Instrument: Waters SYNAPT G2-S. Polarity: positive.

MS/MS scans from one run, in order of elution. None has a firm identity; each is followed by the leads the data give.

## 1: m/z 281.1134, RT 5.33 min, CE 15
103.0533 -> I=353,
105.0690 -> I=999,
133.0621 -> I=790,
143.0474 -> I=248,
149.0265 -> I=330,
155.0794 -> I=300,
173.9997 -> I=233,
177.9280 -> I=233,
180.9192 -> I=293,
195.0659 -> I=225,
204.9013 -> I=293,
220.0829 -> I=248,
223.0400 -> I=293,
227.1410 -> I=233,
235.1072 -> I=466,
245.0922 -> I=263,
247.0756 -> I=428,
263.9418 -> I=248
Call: Ion formula probably C13H17N2O5+. The call may need more than this one scan.

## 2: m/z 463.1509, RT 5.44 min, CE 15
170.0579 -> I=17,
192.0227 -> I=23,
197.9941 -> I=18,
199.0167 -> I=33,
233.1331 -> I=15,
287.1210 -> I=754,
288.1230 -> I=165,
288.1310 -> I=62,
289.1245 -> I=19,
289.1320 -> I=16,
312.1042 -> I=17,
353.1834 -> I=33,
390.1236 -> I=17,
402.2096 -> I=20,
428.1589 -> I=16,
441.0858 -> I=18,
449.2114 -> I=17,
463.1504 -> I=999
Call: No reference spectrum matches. Ranked ion formulas (unconfirmed): C22H27N2O7S+, score 0.18. Neutral losses: C6H8O6 to 287.1210.

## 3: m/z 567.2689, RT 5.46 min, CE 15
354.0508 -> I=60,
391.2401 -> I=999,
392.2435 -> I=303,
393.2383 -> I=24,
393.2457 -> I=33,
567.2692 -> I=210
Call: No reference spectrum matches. Ranked ion formulas (unconfirmed): C31H39N2O8+, score 0.10. Neutral losses: C6H8O6 to 391.2401.

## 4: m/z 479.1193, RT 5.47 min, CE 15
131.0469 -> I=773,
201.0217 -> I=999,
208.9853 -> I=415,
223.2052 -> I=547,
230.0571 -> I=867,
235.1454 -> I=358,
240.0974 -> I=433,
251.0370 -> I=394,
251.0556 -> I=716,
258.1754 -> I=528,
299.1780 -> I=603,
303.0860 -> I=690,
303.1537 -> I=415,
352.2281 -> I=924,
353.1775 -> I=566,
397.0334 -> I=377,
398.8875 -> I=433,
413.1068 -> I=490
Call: Ion formula probably C22H23O12+. Another ion of the same compound would help confirm this. Much of the strong signal is not assigned to this ion.

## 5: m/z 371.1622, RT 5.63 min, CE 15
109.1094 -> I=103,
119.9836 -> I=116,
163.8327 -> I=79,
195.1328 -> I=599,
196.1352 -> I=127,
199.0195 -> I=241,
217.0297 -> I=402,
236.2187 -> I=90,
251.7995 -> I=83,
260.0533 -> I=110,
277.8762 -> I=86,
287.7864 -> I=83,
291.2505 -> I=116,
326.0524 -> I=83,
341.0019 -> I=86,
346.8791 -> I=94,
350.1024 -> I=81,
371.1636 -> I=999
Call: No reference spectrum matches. No confident formula. Neutral losses: C6H8O6 to 195.1328.

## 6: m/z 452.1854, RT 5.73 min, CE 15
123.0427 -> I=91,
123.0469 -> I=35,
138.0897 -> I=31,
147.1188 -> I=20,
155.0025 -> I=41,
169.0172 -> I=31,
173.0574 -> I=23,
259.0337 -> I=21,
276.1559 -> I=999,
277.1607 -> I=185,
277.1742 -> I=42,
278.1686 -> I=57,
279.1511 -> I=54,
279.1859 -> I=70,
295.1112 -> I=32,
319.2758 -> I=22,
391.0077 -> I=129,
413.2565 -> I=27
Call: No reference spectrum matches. Ranked ion formulas (unconfirmed): C21H30N3O6S+, score 0.19. Neutral losses: C6H8O6 to 276.1559.

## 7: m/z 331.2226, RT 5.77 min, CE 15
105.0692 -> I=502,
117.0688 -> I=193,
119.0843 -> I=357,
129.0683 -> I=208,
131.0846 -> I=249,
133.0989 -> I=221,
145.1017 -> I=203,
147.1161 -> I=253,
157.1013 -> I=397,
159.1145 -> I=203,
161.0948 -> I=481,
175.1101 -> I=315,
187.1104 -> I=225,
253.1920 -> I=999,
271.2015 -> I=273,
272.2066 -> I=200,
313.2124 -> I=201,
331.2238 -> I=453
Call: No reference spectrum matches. Ranked ion formulas (unconfirmed): C19H32NaO3+, score 0.24. Neutral losses: H2O to 313.2124, C2H4O2 to 271.2015. Small ions: 157.1013 C12H13+, 145.1017 C11H13+.

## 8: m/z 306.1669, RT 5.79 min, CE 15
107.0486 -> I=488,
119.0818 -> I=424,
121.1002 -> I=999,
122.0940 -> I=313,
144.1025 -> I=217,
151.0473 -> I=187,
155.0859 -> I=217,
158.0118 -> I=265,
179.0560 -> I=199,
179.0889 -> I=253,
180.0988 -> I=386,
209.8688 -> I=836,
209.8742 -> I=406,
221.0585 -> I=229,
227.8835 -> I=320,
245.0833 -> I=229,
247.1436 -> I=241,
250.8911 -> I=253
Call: Ion formula probably C17H24NO4+. This scan alone may not settle the call. Much of the strong signal is not assigned to this ion.
